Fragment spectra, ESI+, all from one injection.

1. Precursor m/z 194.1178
56.9654 (160); 58.0658 (269) <C3H8N+>; 79.0548 (163) <C6H7+>; 81.0340 (224) <C5H5O+>; 81.0704 (203) <C6H9+>; 93.0703 (157) <C7H9+>; 105.0701 (161) <C8H9+>; 107.0493 (223) <C7H7O+>; 135.0441 (999) <C8H7O2+>; 136.9311 (337); 154.9416 (497); 170.9139 (186); 172.9525 (398); 194.1174 (1000) <precursor>
Assignment: Likely formula C11H15NO2 ([M+H]+, ion C11H16NO2+). RT 1.5 min.

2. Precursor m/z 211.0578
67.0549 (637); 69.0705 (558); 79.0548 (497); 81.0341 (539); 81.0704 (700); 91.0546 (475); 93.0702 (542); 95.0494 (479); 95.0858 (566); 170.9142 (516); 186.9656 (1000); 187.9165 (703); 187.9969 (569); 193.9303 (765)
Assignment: By mass alone: 95.0494 C6H7O+, 81.0704 C6H9+, 81.0341 C5H5O+, 79.0548 C6H7+, 69.0705 C5H9+, 67.0549 C5H7+. RT 1.5 min.

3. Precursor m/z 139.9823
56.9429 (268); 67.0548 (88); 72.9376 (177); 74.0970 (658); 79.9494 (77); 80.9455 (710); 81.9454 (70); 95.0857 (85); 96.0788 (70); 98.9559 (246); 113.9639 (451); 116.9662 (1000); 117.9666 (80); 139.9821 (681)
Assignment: Reads as inorganic or metal-containing ion. RT 1.5 min.

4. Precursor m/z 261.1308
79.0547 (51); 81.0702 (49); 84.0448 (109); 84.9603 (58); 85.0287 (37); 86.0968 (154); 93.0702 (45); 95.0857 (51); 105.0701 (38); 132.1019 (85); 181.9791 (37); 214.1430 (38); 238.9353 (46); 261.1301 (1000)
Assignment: By mass alone: 105.0701 C8H9+, 95.0857 C7H11+, 93.0702 C7H9+, 86.0968 C5H12N+, 84.0448 C4H6NO+, 81.0702 C6H9+, 79.0547 C6H7+. Possible markers: 86.0968 (leucine or isoleucine immonium), 84.0448 (glutamate or glutamine fragment). RT 1.5 min.

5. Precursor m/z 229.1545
55.0549 (268) <C4H7+>; 67.0548 (269) <C5H7+>; 69.0705 (285) <C5H9+>; 70.0657 (552) <C4H8N+>; 72.0813 (414) <C4H10N+>; 81.0704 (336) <C6H9+>; 86.0968 (766) <C5H12N+>; 95.0860 (267) <C7H11+>; 105.0702 (290) <C8H9+>; 116.0707 (1000) <C5H10NO2+>; 136.9311 (370); 154.9415 (479); 172.9520 (229); 229.1552 (743) <precursor>
Assignment: Ion formula probably C11H21N2O3+. RT 1.5 min.

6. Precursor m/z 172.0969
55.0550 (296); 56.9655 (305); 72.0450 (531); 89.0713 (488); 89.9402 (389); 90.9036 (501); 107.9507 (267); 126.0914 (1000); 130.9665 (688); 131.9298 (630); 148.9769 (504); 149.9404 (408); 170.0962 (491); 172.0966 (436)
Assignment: Ion formula probably C8H14NO3+. Some main peaks are unassigned, so the spectrum may be mixed. RT 1.5 min.

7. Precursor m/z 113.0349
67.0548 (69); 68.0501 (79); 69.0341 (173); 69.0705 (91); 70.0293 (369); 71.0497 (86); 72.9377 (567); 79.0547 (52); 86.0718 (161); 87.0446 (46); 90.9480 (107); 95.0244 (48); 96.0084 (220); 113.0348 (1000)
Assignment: Composition C4H5N2O2+; not identified further. RT 1.5 min.

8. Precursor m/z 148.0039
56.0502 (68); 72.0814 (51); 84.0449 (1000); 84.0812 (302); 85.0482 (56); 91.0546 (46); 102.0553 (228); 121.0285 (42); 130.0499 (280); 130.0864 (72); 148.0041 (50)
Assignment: No confident match or formula. RT 1.6 min.

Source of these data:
Organism: Mus musculus
Acquired on: Q Exactive
Preparation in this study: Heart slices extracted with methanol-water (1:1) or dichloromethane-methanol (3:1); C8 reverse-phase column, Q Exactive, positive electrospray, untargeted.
Method: C8 column, positive mode, Q Exactive
Material: heart slices
Extract: methanol-water (1:1)
Treatment: vehicle
Latitude and longitude as deposited: 35.19 N, 97.44 W
Data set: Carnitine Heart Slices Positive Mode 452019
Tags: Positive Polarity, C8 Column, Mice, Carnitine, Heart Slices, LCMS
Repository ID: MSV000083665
